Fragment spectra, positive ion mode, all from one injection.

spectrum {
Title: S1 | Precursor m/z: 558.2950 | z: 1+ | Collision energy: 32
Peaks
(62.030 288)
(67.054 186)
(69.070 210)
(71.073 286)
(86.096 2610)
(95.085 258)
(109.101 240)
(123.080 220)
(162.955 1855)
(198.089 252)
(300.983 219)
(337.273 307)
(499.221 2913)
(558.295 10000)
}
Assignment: Ion C26H50KNO7P+, likely [M+K]+ of C26H50NO7P; structure open. Eluted at 4.2 min.
Peak assignments: 558.295 = C26H50KNO7P+ precursor; 499.221 = C23H41KO7P+ (loss of C3H9N); 337.273 = C21H37O3+; 162.955 = C2H5KO4P+; 109.101 = C8H13+; 95.085 = C7H11+; 86.096 = C5H12N+; 69.070 = C5H9+; 67.054 = C5H7+

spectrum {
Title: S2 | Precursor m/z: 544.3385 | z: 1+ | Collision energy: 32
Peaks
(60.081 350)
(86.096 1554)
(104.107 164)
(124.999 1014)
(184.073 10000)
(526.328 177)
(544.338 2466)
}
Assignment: Tentatively the lipid LPC 20:4 (C28H50NO7P, [M+H]+). Eluted at 4.2 min.
Peak assignments: 544.338 = C28H51NO7P+ precursor; 184.073 = C5H15NO4P+; 124.999 = C2H6O4P+; 86.096 = C5H12N+

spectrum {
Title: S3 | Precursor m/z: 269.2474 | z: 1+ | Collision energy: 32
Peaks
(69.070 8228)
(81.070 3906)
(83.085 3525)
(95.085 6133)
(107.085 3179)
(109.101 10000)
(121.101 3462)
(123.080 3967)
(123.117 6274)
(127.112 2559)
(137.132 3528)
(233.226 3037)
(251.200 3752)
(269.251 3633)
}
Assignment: Ion C17H33O2+, likely [M+H]+ of C17H32O2; structure open. The spectrum may be mixed. Eluted at 4.3 min.
Peak assignments: 233.226 = C17H29+ (loss of 2 H2O); 137.132 = C10H17+ (loss of C7H16O2); 127.112 = C8H15O+ (loss of C9H18O); 109.101 = C8H13+ (loss of C9H20O2); 107.085 = C8H11+ (loss of C9H22O2); 95.085 = C7H11+ (loss of C10H22O2); 83.085 = C6H11+ (loss of C11H22O2); 81.070 = C6H9+ (loss of C11H24O2); 69.070 = C5H9+
Ranked candidates for C17H32O2 [M+H]+: CC(O)CC1C(C)(O)CCC2C(C)(C)CCCC21C, p=0.16; none of these, p=0.84

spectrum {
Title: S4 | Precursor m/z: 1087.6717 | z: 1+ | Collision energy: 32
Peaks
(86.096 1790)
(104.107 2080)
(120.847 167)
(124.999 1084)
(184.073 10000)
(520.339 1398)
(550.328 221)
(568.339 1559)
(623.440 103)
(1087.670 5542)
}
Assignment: Ion formula probably C56H101N2O14P2+. Eluted at 4.3 min.
Peak assignments: 1087.670 = C56H101N2O14P2+ precursor; 184.073 = C5H15NO4P+; 124.999 = C2H6O4P+; 104.107 = C5H14NO+; 86.096 = C5H12N+

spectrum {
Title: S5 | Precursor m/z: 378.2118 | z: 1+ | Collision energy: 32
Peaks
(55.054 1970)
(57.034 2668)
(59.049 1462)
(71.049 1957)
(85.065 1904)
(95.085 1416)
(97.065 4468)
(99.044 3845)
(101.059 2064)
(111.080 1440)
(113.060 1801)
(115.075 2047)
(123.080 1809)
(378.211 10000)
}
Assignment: Ion formula C17H32NO8+; adduct and structure open. This scan alone may not settle the call. Eluted at 4.3 min.
Peak assignments: 378.211 = C17H32NO8+ precursor; 115.075 = C6H11O2+; 113.060 = C6H9O2+; 111.080 = C7H11O+; 101.059 = C5H9O2+; 99.044 = C5H7O2+; 97.065 = C6H9O+; 95.085 = C7H11+; 85.065 = C5H9O+; 71.049 = C4H7O+; 59.049 = C3H7O+; 57.034 = C3H5O+; 55.054 = C4H7+

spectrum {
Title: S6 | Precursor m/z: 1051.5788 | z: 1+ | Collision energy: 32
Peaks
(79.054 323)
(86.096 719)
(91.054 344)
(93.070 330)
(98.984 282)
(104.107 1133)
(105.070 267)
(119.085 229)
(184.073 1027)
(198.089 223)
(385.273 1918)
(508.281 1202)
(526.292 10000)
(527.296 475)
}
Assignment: Ion formula probably C54H89N2O14P2+. Some main peaks are unassigned, so the spectrum may be mixed. Eluted at 4.3 min.

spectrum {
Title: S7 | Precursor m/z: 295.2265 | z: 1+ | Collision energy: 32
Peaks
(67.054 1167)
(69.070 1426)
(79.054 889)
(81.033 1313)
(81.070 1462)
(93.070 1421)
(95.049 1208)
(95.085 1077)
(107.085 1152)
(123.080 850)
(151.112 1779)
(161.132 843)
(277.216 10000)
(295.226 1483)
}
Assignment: Tentatively the lipid FA 18:3;O (C18H30O3, [M+H]+). Eluted at 4.3 min.
Peak assignments: 295.226 = C18H31O3+ precursor; 277.216 = C18H29O2+ (loss of H2O); 161.132 = C12H17+ (loss of C6H14O3); 151.112 = C10H15O+ (loss of C8H16O2); 107.085 = C8H11+ (loss of C10H20O3); 95.085 = C7H11+; 95.049 = C6H7O+; 93.070 = C7H9+; 81.070 = C6H9+; 81.033 = C5H5O+; 79.054 = C6H7+; 69.070 = C5H9+; 67.054 = C5H7+

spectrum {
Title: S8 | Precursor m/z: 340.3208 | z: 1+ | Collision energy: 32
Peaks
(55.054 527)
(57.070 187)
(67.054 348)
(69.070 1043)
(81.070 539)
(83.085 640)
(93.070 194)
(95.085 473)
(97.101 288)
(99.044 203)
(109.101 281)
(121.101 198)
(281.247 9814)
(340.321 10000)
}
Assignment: Likely the lipid FA 16:1 ester of choline (C21H42NO2, [M]+). Eluted at 4.3 min.
Peak assignments: 340.321 = C21H42NO2+ precursor; 281.247 = C18H33O2+ (loss of C3H9N); 95.085 = C7H11+; 83.085 = C6H11+; 81.070 = C6H9+; 69.070 = C5H9+; 55.054 = C4H7+

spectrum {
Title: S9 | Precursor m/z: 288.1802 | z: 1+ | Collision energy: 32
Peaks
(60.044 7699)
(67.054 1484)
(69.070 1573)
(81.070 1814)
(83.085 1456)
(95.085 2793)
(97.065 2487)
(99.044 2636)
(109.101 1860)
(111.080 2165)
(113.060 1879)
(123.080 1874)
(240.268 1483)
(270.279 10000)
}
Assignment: Ion formula probably C14H26NO5+. This scan alone may not settle the call. The spectrum may be mixed. Eluted at 4.3 min.
Peak assignments: 113.060 = C6H9O2+ (loss of C8H17NO3); 111.080 = C7H11O+ (loss of C7H15NO4); 109.101 = C8H13+ (loss of C6H13NO5); 99.044 = C5H7O2+ (loss of C9H19NO3); 97.065 = C6H9O+ (loss of C8H17NO4); 95.085 = C7H11+ (loss of C7H15NO5); 83.085 = C6H11+; 81.070 = C6H9+; 69.070 = C5H9+; 67.054 = C5H7+

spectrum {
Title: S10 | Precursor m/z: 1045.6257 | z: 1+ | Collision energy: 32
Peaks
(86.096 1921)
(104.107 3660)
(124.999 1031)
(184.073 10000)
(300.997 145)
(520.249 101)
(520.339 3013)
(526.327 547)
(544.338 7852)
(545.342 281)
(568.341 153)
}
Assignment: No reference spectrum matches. Formula: undetermined. Fragments with one fitting formula: 104.107 C5H14NO+, 86.096 C5H12N+. Eluted at 4.4 min.

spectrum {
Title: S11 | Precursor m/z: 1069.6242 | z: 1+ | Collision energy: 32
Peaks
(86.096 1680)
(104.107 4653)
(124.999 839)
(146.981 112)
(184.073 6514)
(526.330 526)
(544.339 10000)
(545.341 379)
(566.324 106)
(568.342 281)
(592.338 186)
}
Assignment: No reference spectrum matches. Formula: undetermined. Fragments with one fitting formula: 104.107 C5H14NO+, 86.096 C5H12N+. Eluted at 4.4 min.

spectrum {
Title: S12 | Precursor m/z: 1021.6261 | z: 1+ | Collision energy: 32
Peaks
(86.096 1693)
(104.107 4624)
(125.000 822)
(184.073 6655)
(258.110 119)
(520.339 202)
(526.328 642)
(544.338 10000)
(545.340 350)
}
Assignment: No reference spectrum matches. Formula: undetermined. Fragments with one fitting formula: 104.107 C5H14NO+, 86.096 C5H12N+. Eluted at 4.4 min.

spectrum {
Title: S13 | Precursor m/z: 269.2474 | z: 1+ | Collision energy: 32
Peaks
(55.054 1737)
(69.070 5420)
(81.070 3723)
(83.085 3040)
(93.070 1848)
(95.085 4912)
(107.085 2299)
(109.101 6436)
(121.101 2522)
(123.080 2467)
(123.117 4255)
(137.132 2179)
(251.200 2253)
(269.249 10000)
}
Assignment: Ion C17H33O2+, likely [M+H]+ of C17H32O2; structure open. The spectrum may be mixed. Eluted at 4.4 min.
Peak assignments: 269.249 = C17H33O2+ precursor; 137.132 = C10H17+ (loss of C7H16O2); 109.101 = C8H13+ (loss of C9H20O2); 107.085 = C8H11+ (loss of C9H22O2); 95.085 = C7H11+ (loss of C10H22O2); 93.070 = C7H9+ (loss of C10H24O2); 83.085 = C6H11+ (loss of C11H22O2); 81.070 = C6H9+ (loss of C11H24O2); 69.070 = C5H9+; 55.054 = C4H7+
Ranked candidates for C17H32O2 [M+H]+: CC(O)CC1C(C)(O)CCC2C(C)(C)CCCC21C, p=0.16; none of these, p=0.84

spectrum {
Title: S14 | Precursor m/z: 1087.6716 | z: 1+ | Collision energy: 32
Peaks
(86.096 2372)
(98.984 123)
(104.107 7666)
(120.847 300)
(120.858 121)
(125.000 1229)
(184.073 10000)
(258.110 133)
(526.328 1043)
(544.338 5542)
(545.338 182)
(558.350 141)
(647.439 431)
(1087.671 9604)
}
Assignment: Ion formula probably C56H101N2O14P2+. Eluted at 4.4 min.
Peak assignments: 1087.671 = C56H101N2O14P2+ precursor; 184.073 = C5H15NO4P+; 125.000 = C2H6O4P+; 104.107 = C5H14NO+; 86.096 = C5H12N+

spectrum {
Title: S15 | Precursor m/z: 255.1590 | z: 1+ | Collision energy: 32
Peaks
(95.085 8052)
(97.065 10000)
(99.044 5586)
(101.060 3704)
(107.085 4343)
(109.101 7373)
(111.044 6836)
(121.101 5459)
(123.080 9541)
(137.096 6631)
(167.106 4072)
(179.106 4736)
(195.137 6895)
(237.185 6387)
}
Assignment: Ion C14H23O4+, likely [M+H]+ of C14H22O4; structure open. Eluted at 4.4 min.
Peak assignments: 195.137 = C12H19O2+ (loss of C2H4O2); 179.106 = C11H15O2+ (loss of C3H8O2); 167.106 = C10H15O2+ (loss of C4H8O2); 137.096 = C9H13O+ (loss of C5H10O3); 111.044 = C6H7O2+ (loss of C8H16O2); 109.101 = C8H13+ (loss of C6H10O4); 107.085 = C8H11+ (loss of C6H12O4); 101.060 = C5H9O2+ (loss of C9H14O2); 99.044 = C5H7O2+ (loss of C9H16O2); 97.065 = C6H9O+ (loss of C8H14O3); 95.085 = C7H11+ (loss of C7H12O4)

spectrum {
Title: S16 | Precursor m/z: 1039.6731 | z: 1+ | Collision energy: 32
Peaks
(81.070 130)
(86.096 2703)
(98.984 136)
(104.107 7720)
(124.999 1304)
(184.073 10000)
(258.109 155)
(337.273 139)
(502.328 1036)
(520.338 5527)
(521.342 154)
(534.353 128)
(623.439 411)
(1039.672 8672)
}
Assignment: Ion formula probably C52H101N2O14P2+. Class: Glycerophospholipids. Eluted at 4.5 min.
Peak assignments: 1039.672 = C52H101N2O14P2+ precursor; 184.073 = C5H15NO4P+; 124.999 = C2H6O4P+; 104.107 = C5H14NO+; 86.096 = C5H12N+

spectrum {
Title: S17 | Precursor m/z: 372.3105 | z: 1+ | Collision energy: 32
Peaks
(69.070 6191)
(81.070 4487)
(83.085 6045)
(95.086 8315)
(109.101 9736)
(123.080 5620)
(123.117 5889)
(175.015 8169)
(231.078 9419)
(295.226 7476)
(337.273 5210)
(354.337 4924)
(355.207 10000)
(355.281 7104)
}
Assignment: Ion C21H42NO4+, likely [M+NH4]+ of C21H38O4; structure open. The spectrum may be mixed. Eluted at 4.6 min.
Peak assignments: 337.273 = C21H37O3+ (loss of H2O + NH3); 295.226 = C18H31O3+ (loss of C3H11NO); 109.101 = C8H13+; 95.086 = C7H11+; 83.085 = C6H11+; 81.070 = C6H9+; 69.070 = C5H9+

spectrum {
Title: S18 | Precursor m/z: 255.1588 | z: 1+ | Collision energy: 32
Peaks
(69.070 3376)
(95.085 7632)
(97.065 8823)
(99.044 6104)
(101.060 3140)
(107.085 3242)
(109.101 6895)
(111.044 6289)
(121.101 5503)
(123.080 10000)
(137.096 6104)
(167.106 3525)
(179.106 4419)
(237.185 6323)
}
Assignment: Ion C14H23O4+, likely [M+H]+ of C14H22O4; structure open. The spectrum may be mixed. Eluted at 4.6 min.
Peak assignments: 179.106 = C11H15O2+ (loss of C3H8O2); 167.106 = C10H15O2+ (loss of C4H8O2); 137.096 = C9H13O+ (loss of C5H10O3); 111.044 = C6H7O2+ (loss of C8H16O2); 109.101 = C8H13+ (loss of C6H10O4); 107.085 = C8H11+ (loss of C6H12O4); 101.060 = C5H9O2+ (loss of C9H14O2); 99.044 = C5H7O2+ (loss of C9H16O2); 97.065 = C6H9O+ (loss of C8H14O3); 95.085 = C7H11+ (loss of C7H12O4); 69.070 = C5H9+ (loss of C9H14O4)

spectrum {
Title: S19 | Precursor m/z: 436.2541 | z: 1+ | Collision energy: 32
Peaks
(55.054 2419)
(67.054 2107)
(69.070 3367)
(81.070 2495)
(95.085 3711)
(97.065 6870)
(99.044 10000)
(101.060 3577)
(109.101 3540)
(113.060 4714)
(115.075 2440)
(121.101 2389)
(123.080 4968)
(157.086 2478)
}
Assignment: Ion C20H38NO9+, likely [M+NH4]+ of C20H34O9; structure open. Eluted at 4.6 min.
Peak assignments: 157.086 = C8H13O3+; 115.075 = C6H11O2+; 113.060 = C6H9O2+; 109.101 = C8H13+; 101.060 = C5H9O2+; 99.044 = C5H7O2+; 97.065 = C6H9O+; 95.085 = C7H11+; 81.070 = C6H9+; 69.070 = C5H9+; 67.054 = C5H7+; 55.054 = C4H7+

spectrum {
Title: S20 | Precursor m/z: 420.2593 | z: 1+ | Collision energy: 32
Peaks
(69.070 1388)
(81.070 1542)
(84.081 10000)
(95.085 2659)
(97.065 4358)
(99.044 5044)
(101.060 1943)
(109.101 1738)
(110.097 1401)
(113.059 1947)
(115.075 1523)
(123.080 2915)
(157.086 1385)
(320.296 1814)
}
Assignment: Ion formula probably C20H38NO8+. Eluted at 4.6 min.
Peak assignments: 157.086 = C8H13O3+; 115.075 = C6H11O2+; 113.059 = C6H9O2+; 109.101 = C8H13+; 101.060 = C5H9O2+; 99.044 = C5H7O2+; 97.065 = C6H9O+; 95.085 = C7H11+; 81.070 = C6H9+; 69.070 = C5H9+

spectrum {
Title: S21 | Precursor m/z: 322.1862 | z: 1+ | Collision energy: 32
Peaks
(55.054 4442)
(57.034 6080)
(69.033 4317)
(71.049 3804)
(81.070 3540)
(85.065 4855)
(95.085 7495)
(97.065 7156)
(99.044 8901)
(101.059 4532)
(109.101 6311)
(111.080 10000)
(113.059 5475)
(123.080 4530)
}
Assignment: Ion C14H28NO7+, likely [M+NH4]+ of C14H24O7; structure open. Eluted at 4.6 min.
Peak assignments: 113.059 = C6H9O2+; 111.080 = C7H11O+; 109.101 = C8H13+; 101.059 = C5H9O2+; 99.044 = C5H7O2+; 97.065 = C6H9O+; 95.085 = C7H11+; 85.065 = C5H9O+; 81.070 = C6H9+; 71.049 = C4H7O+; 69.033 = C4H5O+; 57.034 = C3H5O+; 55.054 = C4H7+

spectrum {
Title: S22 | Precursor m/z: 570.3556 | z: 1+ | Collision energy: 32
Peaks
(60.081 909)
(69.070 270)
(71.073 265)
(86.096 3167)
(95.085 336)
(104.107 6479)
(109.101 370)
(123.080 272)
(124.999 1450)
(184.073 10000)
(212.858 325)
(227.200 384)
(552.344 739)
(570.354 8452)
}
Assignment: Ion formula C30H53NO7P+; adduct and structure open. Class: Glycerophospholipids. Eluted at 4.7 min.
Peak assignments: 570.354 = C30H53NO7P+ precursor; 552.344 = C30H51NO6P+ (loss of H2O); 184.073 = C5H15NO4P+; 124.999 = C2H6O4P+; 104.107 = C5H14NO+; 86.096 = C5H12N+; 60.081 = C3H10N+

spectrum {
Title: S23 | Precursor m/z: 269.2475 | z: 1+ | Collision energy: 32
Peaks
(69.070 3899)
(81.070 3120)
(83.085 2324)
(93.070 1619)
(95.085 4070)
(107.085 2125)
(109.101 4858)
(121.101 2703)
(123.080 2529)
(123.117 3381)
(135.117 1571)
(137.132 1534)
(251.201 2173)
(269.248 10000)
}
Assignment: Ion C17H33O2+, likely [M+H]+ of C17H32O2; structure open. The spectrum may be mixed. Eluted at 4.7 min.
Peak assignments: 269.248 = C17H33O2+ precursor; 137.132 = C10H17+ (loss of C7H16O2); 135.117 = C10H15+ (loss of C7H18O2); 109.101 = C8H13+ (loss of C9H20O2); 107.085 = C8H11+ (loss of C9H22O2); 95.085 = C7H11+ (loss of C10H22O2); 93.070 = C7H9+ (loss of C10H24O2); 83.085 = C6H11+ (loss of C11H22O2); 81.070 = C6H9+ (loss of C11H24O2); 69.070 = C5H9+
Ranked candidates for C17H32O2 [M+H]+: CC(O)CC1C(C)(O)CCC2C(C)(C)CCCC21C, p=0.16; none of these, p=0.84

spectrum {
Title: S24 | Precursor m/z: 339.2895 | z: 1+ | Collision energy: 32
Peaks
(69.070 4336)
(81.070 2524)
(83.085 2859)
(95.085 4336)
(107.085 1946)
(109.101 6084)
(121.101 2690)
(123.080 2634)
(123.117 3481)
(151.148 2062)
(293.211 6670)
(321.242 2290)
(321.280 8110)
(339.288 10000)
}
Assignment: Ion C21H39O3+, likely [M+H]+ of C21H38O3; structure open. The spectrum may be mixed. Eluted at 4.7 min.
Peak assignments: 339.288 = C21H39O3+ precursor; 321.280 = C21H37O2+ (loss of H2O); 151.148 = C11H19+ (loss of C10H20O3); 109.101 = C8H13+; 107.085 = C8H11+; 95.085 = C7H11+; 83.085 = C6H11+; 81.070 = C6H9+; 69.070 = C5H9+

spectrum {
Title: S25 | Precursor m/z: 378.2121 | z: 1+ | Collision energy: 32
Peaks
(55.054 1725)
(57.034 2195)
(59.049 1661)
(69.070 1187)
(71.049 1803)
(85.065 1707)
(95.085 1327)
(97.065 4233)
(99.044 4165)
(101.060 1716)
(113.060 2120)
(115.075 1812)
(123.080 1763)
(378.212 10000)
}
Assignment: Ion C17H32NO8+, likely [M+NH4]+ of C17H28O8; structure open. This scan alone may not settle the call. Eluted at 4.7 min.
Peak assignments: 378.212 = C17H32NO8+ precursor; 115.075 = C6H11O2+; 113.060 = C6H9O2+; 101.060 = C5H9O2+; 99.044 = C5H7O2+; 97.065 = C6H9O+; 95.085 = C7H11+; 85.065 = C5H9O+; 71.049 = C4H7O+; 69.070 = C5H9+; 59.049 = C3H7O+; 57.034 = C3H5O+; 55.054 = C4H7+

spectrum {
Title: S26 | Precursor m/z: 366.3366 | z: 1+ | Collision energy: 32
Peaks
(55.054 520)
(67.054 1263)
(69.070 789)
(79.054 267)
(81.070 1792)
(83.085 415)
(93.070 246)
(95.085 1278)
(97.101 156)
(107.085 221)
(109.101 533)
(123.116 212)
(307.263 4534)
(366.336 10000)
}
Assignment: Tentatively the lipid FA 18:2 ester of choline (C23H44NO2, [M]+). Eluted at 4.8 min.
Peak assignments: 366.336 = C23H44NO2+ precursor; 307.263 = C20H35O2+ (loss of C3H9N); 109.101 = C8H13+; 107.085 = C8H11+; 95.085 = C7H11+; 93.070 = C7H9+; 83.085 = C6H11+; 81.070 = C6H9+; 79.054 = C6H7+; 69.070 = C5H9+; 67.054 = C5H7+; 55.054 = C4H7+

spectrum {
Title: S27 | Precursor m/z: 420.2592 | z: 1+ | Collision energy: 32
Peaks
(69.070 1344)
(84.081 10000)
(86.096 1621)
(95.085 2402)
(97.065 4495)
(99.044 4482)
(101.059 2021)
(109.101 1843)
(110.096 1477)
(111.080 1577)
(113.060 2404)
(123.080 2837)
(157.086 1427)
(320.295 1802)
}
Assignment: Ion formula probably C20H38NO8+. Eluted at 4.8 min.
Peak assignments: 157.086 = C8H13O3+; 113.060 = C6H9O2+; 111.080 = C7H11O+; 109.101 = C8H13+; 101.059 = C5H9O2+; 99.044 = C5H7O2+; 97.065 = C6H9O+; 95.085 = C7H11+; 69.070 = C5H9+

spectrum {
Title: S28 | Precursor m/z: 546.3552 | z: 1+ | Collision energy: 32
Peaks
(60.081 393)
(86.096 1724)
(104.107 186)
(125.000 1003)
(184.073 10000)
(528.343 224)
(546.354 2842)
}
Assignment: Ion C28H53NO7P+, likely [M+H]+ of C28H52NO7P; structure open. Class: Glycerophospholipids. Eluted at 4.8 min.
Peak assignments: 546.354 = C28H53NO7P+ precursor; 184.073 = C5H15NO4P+; 125.000 = C2H6O4P+; 86.096 = C5H12N+

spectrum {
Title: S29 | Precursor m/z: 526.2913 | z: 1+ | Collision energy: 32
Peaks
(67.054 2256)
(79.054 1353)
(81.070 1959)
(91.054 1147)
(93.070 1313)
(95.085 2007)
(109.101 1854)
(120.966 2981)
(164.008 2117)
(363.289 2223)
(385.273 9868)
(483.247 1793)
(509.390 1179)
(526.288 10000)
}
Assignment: Ion formula probably C27H45NO7P+. Class: Glycerophospholipids. Eluted at 4.8 min.
Peak assignments: 526.288 = C27H45NO7P+ precursor; 483.247 = C25H40O7P+ (loss of C2H5N); 385.273 = C25H37O3+ (loss of C2H8NO4P); 363.289 = C23H39O3+ (loss of C4H6NO4P); 109.101 = C8H13+; 95.085 = C7H11+; 93.070 = C7H9+; 91.054 = C7H7+; 81.070 = C6H9+; 79.054 = C6H7+; 67.054 = C5H7+

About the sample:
Sample origin: Mus musculus
Acquired on: Thermo Q Exactive HF hybrid Orbitrap
Material: liver
Medium: standard chow diet
Data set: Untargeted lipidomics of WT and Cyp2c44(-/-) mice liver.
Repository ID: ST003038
